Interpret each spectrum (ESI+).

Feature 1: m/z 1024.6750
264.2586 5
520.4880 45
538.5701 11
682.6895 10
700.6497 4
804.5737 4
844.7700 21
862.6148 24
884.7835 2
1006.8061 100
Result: Ion formula probably C52H98NO18+. A better scan would help confirm this. Much of the strong signal is not assigned to this ion. Retention 17.6 min.

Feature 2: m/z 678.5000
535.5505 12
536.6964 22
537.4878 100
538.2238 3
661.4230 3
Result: Ion formula probably C44H69ClNO2+. A better scan would help confirm this. (p = 0.57). Retention 17.9 min.
Assigned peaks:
537.4878 C37H63NO+•

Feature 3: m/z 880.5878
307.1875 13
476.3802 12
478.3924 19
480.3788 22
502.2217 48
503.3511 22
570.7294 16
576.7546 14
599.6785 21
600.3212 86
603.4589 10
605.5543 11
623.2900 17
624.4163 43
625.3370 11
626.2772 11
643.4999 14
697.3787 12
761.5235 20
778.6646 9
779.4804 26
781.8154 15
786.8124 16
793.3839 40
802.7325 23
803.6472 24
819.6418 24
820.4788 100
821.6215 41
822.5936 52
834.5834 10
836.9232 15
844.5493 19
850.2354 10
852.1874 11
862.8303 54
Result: Ion formula probably C45H87NO13P+. A better scan would help confirm this. Retention 17.3 min.

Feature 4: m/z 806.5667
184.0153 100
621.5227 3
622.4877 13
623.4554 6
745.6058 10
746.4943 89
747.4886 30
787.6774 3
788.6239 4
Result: C46H81NO8P+; most likely C46H80NO8P as [M+H]+. No structure assigned. Retention 18.5 min.

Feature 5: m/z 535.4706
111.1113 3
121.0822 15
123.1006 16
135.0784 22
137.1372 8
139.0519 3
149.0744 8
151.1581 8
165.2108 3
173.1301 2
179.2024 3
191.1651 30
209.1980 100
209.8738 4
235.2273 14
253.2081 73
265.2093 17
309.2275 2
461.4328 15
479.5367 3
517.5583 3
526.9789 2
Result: Ion formula C34H63O4+; adduct and structure open. A better scan would help confirm this. Retention 17.9 min.

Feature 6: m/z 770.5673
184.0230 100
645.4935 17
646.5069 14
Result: Ion formula probably C43H81NO8P+. (p = 0.74). Retention 18.0 min.
Assigned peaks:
646.5069 C40H71O4P+•
184.0230 C7H6NO5+

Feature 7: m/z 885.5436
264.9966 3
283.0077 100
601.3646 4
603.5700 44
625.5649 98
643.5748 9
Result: C45H83NaO13P+; most likely C45H83O13P as [M+Na]+. No structure assigned. Likely class: Glycerophospholipids. A better scan would help confirm this. (p = 0.79). Retention 17.4 min.
Assigned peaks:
603.5700 C40H75O3+
283.0077 C11H7O9+

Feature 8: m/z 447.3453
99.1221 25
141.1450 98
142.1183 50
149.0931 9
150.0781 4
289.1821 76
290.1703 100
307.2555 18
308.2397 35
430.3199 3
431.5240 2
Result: Ion formula probably C28H47O4+. A better scan would help confirm this. Much of the strong signal is not assigned to this ion. Retention 17.7 min.

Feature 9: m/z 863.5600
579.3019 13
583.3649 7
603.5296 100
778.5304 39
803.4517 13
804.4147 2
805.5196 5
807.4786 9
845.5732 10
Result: Ion formula probably C45H84O13P+. A better scan would help confirm this. Retention 17.3 min.

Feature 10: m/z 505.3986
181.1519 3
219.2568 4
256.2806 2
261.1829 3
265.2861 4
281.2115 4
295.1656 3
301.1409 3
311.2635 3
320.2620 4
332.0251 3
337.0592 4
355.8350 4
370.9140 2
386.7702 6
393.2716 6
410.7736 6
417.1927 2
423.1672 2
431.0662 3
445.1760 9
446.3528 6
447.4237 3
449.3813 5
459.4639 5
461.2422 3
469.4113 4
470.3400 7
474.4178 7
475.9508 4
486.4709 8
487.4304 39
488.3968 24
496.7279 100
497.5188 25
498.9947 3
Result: Ion formula probably C30H53N2O4+. A better scan would help confirm this. Retention 17.6 min.

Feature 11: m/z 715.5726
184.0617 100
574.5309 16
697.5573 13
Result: Ion formula probably C40H80N2O6P+. A better scan would help confirm this. (p = 0.80). Retention 17.4 min.
Assigned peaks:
574.5309 C34H73NO3P+
184.0617 C11H8N2O+•

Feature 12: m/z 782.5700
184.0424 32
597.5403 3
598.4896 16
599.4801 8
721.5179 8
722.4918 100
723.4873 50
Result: Ion formula probably C44H81NO8P+. A better scan would help confirm this. Retention 19.0 min.

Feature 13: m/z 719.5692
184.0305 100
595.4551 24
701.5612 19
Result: Probably SM 34:1;O3, C39H79N2O7P, as [M+H]+. A better scan would help confirm this. (p = 0.73). Retention 17.4 min.

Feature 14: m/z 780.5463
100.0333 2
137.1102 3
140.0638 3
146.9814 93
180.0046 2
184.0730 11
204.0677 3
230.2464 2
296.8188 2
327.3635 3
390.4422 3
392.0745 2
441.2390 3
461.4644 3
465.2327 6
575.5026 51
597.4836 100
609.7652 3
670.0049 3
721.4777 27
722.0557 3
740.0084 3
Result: C42H80NNaO8P+; most likely C42H80NO8P as [M+Na]+. No structure assigned. Likely class: Glycerophospholipids. (p = 0.82). Retention 19.0 min.
Assigned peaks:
721.4777 C39H71NaO8P+
575.5026 C37H67O4+
146.9814 C2H5NaO4P+

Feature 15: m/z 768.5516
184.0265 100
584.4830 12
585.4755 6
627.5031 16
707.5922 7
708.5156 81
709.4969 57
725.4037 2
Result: Ion formula probably C43H79NO8P+. A better scan would help confirm this. Much of the strong signal is not assigned to this ion. Retention 17.7 min.

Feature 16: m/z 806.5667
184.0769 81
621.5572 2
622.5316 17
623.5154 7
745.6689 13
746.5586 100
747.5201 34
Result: C46H81NO8P+; most likely C46H80NO8P as [M+H]+. No structure assigned. (p = 0.85). Retention 17.7 min.
Assigned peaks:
747.5201 C43H74NO7P+•
746.5586 C45H79O6P+•

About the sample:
Sample origin: Homo sapiens
Acquired on: LTQ Velos ETD
Clinical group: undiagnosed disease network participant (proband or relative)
Method: LC-MS/MS lipidomics, positive mode
Material: blood plasma
Study: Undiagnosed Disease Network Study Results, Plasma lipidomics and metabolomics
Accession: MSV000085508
